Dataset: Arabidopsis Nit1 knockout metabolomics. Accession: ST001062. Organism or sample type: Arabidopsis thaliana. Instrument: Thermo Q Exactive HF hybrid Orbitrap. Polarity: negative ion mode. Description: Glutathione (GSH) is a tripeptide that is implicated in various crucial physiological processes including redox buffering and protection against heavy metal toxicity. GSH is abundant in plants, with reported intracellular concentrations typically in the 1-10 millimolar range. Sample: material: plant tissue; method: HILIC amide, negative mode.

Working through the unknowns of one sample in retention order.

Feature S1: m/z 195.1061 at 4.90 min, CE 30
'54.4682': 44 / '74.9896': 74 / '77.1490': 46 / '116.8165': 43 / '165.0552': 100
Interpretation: Ion formula probably C7H16NO5-. The selected precursor is its M+1 isotope peak.

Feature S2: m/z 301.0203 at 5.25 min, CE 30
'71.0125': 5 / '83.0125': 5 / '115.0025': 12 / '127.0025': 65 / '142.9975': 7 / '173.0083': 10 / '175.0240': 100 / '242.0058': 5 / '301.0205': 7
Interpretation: Ion formula C11H9O10-; adduct and structure open. Another ion of the same compound would help confirm this.

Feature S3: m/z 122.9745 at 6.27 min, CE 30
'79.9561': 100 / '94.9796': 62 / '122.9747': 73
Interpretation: Reads as inorganic or metal-containing ion. (p = 0.65)
